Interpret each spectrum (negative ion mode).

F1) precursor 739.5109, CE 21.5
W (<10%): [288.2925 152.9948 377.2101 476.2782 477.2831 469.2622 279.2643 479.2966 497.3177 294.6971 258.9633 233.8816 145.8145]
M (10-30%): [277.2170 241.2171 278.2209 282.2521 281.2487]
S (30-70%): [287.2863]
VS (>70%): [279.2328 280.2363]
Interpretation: Lipid PE 36:4 (C41H74NO8P, [M-H]-); chains and positions are not fixed. The selected precursor is its M+1 isotope peak. (p = 0.92). It comes off at 13.5 min.

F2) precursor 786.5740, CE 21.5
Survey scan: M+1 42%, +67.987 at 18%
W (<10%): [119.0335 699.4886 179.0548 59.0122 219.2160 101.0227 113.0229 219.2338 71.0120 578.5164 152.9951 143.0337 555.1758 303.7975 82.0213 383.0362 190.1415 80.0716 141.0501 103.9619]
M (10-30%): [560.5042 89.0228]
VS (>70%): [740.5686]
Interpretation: Ion formula C43H80NO11-; adduct and structure open. This scan alone may not settle the call. (p = 0.93). It comes off at 13.5 min.
Fragment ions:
  m/z 560.5042 C36H66NO3-
  m/z 740.5686 C42H78NO9- (loss of CH2O2)

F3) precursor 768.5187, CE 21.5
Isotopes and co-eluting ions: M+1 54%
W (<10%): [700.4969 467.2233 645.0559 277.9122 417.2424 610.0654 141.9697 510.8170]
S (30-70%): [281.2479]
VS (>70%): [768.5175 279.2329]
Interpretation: Tentatively the lipid PS O-36:4 (C42H76NO9P, [M-H]-). (p = 0.70). It comes off at 13.5 min.
Fragment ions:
  m/z 141.9697 C4HNO3P-
  m/z 279.2329 C18H31O2-
  m/z 281.2479 C18H33O2-
  m/z 417.2424 C28H33O3-
  m/z 768.5175 precursor

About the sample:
Source: Solanum lycopersicum
Mass spectrometer: Thermo Q Exactive Plus Orbitrap
Run details: material: roots; extract: isopropanol/chloroform/methanol lipid extraction; treatment: control (no waterlogging); method: C30 reversed phase, negative mode; strain: Moneymaker; chromatography: Reversed phase; Thermo Accucore C30 (150 x 2.1mm,2.6um)
Dataset: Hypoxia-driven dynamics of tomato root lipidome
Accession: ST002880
